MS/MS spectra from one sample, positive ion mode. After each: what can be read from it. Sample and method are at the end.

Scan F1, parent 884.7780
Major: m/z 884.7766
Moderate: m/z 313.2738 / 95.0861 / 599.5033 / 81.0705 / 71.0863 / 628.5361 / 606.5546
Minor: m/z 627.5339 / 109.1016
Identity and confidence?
Composition C55H104NaO6+; not identified further. The selected precursor is its M+1 isotope peak. Estimated probability 0.93. The spectrum may be mixed. Observed at 22.7 min. CE 27.5.

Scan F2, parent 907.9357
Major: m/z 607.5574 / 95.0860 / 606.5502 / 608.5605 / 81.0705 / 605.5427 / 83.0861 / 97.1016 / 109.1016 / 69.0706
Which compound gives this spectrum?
Fragments with one fitting formula: 109.1016 C8H13+, 97.1016 C7H13+, 95.0860 C7H11+, 83.0861 C6H11+, 81.0705 C6H9+, 69.0706 C5H9+. The spectrum may be mixed. Observed at 22.7 min. CE 27.5.

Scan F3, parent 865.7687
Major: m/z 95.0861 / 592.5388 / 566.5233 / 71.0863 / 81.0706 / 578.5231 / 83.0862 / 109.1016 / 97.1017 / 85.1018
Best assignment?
Fragments with one fitting formula: 109.1016 C8H13+, 97.1017 C7H13+, 95.0861 C7H11+, 85.1018 C6H13+, 83.0862 C6H11+, 81.0706 C6H9+, 71.0863 C5H11+. The spectrum may be mixed. Observed at 22.7 min. CE 27.5.

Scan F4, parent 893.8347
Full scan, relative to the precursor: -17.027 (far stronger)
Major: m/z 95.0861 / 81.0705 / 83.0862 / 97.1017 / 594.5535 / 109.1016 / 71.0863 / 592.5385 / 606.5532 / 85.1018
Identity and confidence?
Tentative composition C56H110NO6+. Observed at 22.7 min. CE 27.5.

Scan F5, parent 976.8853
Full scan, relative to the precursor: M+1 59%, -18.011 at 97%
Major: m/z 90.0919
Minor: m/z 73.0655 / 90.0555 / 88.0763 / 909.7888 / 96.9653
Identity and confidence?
Fragments with one fitting formula: 90.0919 C4H12NO+, 73.0655 C4H9O+. Observed at 22.7 min. CE 27.5.

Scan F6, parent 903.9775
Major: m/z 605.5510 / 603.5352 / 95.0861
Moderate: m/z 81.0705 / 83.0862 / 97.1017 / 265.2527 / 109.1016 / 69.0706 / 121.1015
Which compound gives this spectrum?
Fragments with one fitting formula: 109.1016 C8H13+, 97.1017 C7H13+, 95.0861 C7H11+, 83.0862 C6H11+, 81.0705 C6H9+, 69.0706 C5H9+. The spectrum may be mixed. Observed at 22.6 min. CE 27.5.

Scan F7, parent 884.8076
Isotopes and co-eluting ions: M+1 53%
Major: m/z 313.2740 / 95.0861 [C7H11+] / 599.5037 / 81.0705 [C6H9+] / 71.0863 [C5H11+] / 85.1018 [C6H13+] / 109.1016 [C8H13+] / 83.0862 [C6H11+] / 606.5543 / 628.5363
Best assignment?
Tentative composition C57H106NO5+. Another ion of the same compound would help confirm this. Estimated probability 0.85. Observed at 22.7 min. CE 27.5.

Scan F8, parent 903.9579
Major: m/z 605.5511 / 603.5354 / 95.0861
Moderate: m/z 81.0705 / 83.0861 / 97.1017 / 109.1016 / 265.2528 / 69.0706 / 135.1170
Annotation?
Fragments with one fitting formula: 109.1016 C8H13+, 97.1017 C7H13+, 95.0861 C7H11+, 83.0861 C6H11+, 81.0705 C6H9+, 69.0706 C5H9+. The spectrum may be mixed. Observed at 22.7 min. CE 27.5.

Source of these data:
Sample origin: Homo sapiens
MS platform: Thermo Q Exactive Orbitrap
Preparation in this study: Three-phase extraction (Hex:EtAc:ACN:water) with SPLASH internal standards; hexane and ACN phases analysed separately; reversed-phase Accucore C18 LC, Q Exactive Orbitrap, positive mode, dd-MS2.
Clinical group: healthy
Material: adipose tissue
Extract: hexane phase (neutral lipids)
Sample metadata: extraction phase: HEX; chromatography: Reversed phase; Thermo Accucore C18 (150 x 2.1mm,2.6um)
Study: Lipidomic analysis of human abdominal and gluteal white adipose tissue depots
